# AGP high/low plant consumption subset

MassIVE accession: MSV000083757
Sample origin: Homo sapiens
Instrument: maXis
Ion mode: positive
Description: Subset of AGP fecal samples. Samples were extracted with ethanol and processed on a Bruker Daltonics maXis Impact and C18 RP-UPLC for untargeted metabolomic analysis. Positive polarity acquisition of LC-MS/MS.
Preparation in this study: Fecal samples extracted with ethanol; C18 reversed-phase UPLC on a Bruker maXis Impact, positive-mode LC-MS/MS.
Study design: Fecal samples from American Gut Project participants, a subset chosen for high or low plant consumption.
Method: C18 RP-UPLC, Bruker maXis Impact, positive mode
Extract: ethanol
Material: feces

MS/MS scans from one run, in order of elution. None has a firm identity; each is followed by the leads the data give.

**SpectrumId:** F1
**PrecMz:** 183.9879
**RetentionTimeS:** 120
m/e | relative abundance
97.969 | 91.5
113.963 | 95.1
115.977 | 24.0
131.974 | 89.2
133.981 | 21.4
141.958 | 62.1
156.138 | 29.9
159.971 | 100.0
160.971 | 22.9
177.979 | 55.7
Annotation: Reads as inorganic or metal-containing ion. (p = 0.80)

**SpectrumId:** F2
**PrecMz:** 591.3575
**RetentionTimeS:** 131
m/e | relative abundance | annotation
89.060 | 100.0 | C4H9O2+
107.068 | 9.3 | 
131.072 | 10.5 | 
133.085 | 76.7 | C6H13O3+
151.100 | 9.1 | 
177.110 | 54.1 | 
178.124 | 8.6 | 
221.137 | 16.2 | C10H21O5+
353.209 | 9.0 | 
547.329 | 10.4 | C24H51O13+ (C2H4O lost)
Annotation: Tentatively HO-PEG13-OH, OCCOCCOCCOCCOCCOCCOCCOCCOCCOCCOCCOCCOCCO or a related isomer (C26H54O14, [M+H]+). Another ion of the same compound would help confirm this. (p = 0.52)

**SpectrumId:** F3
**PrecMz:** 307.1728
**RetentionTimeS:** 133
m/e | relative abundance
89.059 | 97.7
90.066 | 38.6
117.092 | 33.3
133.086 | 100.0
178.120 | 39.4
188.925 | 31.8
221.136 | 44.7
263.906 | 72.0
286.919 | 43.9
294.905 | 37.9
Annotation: Fragments with one fitting formula: 89.059 C4H9O2+.

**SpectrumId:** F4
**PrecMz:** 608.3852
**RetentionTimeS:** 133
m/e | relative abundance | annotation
89.060 | 64.0 | C4H9O2+
131.070 | 8.2 | C6H11O3+
133.086 | 88.8 | C6H13O3+
177.111 | 61.0 | C8H17O4+
221.135 | 13.5 | 
309.189 | 10.0 | C14H29O7+
503.305 | 8.5 | C22H47O12+ (C4H11NO2 lost)
591.360 | 100.0 | 
592.364 | 29.7 | 
608.386 | 75.2 | C26H58NO14+ (precursor)
Annotation: The ion is C26H58NO14+. Class: Organooxygen compounds. (p = 1.00)

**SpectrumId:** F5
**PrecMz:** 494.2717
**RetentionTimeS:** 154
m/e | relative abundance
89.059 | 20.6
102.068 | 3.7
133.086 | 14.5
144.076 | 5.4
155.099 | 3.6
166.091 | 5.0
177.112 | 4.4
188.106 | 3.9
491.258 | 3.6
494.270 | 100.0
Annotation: Fragments with one fitting formula: 133.086 C6H13O3+, 89.059 C4H9O2+.

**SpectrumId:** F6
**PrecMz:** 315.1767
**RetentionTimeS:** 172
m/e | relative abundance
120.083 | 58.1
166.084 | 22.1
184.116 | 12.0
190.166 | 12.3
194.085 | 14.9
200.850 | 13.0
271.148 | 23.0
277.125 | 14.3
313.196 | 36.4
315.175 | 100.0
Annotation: No confident match or formula.

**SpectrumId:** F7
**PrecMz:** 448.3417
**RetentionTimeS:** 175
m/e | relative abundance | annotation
100.075 | 5.6 | C5H10NO+
128.070 | 11.4 | C6H10NO2+
159.117 | 4.2 | 
161.130 | 11.9 | 
255.211 | 9.0 | C19H27+ (C8H19NO4 lost)
273.224 | 8.5 | 
412.319 | 3.7 | 
430.331 | 100.0 | C27H44NO3+ (H2O lost)
431.335 | 32.6 | 
448.346 | 26.9 | 
Annotation: Tentative composition C27H46NO4+. Another ion of the same compound would help confirm this. (p = 0.87)

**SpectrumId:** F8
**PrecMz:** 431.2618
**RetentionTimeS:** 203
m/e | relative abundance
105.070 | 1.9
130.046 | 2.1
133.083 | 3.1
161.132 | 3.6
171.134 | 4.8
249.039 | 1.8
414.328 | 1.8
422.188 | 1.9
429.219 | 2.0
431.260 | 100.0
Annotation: Fragments with one fitting formula: 161.132 C12H17+, 105.070 C8H9+.

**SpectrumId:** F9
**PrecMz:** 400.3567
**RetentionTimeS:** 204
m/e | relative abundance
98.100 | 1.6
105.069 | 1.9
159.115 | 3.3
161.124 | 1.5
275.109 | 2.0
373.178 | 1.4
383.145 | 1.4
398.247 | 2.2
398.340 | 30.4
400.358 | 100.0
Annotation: Tentative composition C27H46NO+.

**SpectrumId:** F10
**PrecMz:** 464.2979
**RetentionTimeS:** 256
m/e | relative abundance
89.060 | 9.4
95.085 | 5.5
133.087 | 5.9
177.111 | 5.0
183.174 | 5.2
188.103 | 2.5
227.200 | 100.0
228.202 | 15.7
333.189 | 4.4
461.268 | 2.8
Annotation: Fragments with one fitting formula: 95.085 C7H11+, 89.060 C4H9O2+.

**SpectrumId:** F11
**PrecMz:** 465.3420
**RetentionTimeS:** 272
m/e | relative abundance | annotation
89.060 | 3.4 | 
133.087 | 3.2 | 
227.200 | 100.0 | C14H27O2+
228.203 | 15.2 | 
407.241 | 2.8 | 
Annotation: Tentative composition C24H49O8+. Another ion of the same compound would help confirm this. (p = 0.63)

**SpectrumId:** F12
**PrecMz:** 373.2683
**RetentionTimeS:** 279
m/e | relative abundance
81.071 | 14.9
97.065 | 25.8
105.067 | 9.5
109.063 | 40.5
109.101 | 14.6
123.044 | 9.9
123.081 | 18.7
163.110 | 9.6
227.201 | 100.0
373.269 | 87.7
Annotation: Fragments with one fitting formula: 123.044 C7H7O2+, 109.101 C8H13+, 97.065 C6H9O+.

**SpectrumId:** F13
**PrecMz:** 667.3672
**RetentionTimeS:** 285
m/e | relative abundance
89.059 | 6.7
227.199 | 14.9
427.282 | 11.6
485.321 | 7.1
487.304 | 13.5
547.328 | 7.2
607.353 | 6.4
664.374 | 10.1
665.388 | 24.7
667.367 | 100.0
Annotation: Mass differences fit C6H12O6 to 487.304. Fragments with one fitting formula: 89.059 C4H9O2+.

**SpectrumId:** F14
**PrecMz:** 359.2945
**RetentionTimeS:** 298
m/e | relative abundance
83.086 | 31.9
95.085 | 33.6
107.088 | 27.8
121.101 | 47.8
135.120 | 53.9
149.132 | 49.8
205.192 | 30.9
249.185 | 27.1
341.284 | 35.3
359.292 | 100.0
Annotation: Fragments with one fitting formula: 149.132 C11H17+, 121.101 C9H13+, 95.085 C7H11+, 83.086 C6H11+.

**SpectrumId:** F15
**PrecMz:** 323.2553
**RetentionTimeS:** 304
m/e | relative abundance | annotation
95.084 | 4.6 | C7H11+
121.101 | 10.3 | C9H13+
149.133 | 3.9 | 
157.123 | 6.9 | 
163.147 | 4.1 | C12H19+ (C6H17NaO3 lost)
227.207 | 4.3 | 
247.237 | 9.5 | 
265.252 | 25.0 | C18H33O+ (H3NaO2 lost)
283.265 | 12.9 | 
323.254 | 100.0 | C18H36NaO3+ (precursor)
Annotation: Tentative composition C18H36NaO3+. This scan alone may not settle the call. (p = 0.74)

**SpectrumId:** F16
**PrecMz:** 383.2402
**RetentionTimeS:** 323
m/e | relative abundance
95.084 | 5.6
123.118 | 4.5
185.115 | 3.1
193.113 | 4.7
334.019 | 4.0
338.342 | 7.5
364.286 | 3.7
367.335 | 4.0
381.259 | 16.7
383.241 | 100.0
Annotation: Unknown.

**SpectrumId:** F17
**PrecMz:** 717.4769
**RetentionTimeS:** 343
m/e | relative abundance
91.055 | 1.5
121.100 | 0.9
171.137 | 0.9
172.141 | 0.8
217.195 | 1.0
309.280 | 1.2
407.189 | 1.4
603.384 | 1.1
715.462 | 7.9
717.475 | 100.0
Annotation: Fragments with one fitting formula: 121.100 C9H13+.

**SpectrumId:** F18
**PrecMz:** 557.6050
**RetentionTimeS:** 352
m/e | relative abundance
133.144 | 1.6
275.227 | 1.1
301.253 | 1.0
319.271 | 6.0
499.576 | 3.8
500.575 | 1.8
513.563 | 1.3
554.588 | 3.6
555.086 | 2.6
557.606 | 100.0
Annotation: Fragments with one fitting formula: 133.144 C5H17N4+.

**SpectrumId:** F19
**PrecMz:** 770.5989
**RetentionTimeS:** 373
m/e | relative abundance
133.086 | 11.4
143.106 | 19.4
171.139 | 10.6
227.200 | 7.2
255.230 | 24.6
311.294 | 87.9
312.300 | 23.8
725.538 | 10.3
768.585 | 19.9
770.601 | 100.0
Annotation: Mass differences fit C2H7N to 725.538. Fragments with one fitting formula: 143.106 C8H15O2+, 133.086 C6H13O3+.

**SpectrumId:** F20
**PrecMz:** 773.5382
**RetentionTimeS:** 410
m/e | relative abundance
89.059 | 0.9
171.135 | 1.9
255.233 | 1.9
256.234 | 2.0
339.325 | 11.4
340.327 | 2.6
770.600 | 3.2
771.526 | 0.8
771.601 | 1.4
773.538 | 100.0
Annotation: Tentative composition C40H78NaO12+. Another ion of the same compound would help confirm this.

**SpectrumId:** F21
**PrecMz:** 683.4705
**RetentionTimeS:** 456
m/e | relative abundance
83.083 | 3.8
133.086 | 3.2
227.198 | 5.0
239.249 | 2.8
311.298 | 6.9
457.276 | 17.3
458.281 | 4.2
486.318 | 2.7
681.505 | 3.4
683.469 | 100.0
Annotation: No annotation.

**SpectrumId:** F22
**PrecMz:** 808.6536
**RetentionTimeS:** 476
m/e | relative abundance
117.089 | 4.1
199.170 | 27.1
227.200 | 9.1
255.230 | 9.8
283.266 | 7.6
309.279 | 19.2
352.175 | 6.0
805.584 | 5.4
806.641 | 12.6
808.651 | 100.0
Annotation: No annotation.

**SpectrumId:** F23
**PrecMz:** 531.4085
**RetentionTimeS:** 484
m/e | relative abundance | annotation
85.102 | 33.3 | C6H13+
105.001 | 100.0 | C3H5O2S+
123.011 | 19.4 | C3H7O3S+
238.251 | 16.3 | 
273.187 | 11.6 | C15H29O2S+
291.195 | 12.0 | C18H27O3+
345.212 | 34.7 | 
510.490 | 54.5 | 
511.494 | 21.1 | 
531.405 | 16.0 | C30H59O5S+ (precursor)
Annotation: Likely CCCCCCCCCCCCOC(=O)CCSCCC(=O)OCCCCCCC(O)CCCCC or a close isomer (C30H58O5S, [M+H]+). Class: Carboxylic acids and derivatives. (p = 0.84)

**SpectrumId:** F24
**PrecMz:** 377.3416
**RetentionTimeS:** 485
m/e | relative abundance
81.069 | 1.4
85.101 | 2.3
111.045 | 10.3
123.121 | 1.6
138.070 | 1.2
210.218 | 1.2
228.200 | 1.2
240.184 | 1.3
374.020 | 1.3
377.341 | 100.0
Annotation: Fragments with one fitting formula: 85.101 C6H13+, 81.069 C6H9+.

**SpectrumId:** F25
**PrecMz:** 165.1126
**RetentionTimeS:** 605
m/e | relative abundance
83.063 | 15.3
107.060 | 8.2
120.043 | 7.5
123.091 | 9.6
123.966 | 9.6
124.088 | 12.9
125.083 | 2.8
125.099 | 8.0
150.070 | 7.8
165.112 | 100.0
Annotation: Tentative composition C8H13N4+. This scan alone may not settle the call.

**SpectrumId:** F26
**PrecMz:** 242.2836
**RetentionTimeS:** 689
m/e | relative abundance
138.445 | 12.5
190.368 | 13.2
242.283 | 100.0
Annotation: Tentative composition C16H36N+. This scan alone may not settle the call.

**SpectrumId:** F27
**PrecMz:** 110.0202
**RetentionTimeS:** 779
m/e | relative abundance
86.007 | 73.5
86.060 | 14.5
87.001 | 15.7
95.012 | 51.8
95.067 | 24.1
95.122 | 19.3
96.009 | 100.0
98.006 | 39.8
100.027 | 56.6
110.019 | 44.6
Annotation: No annotation.
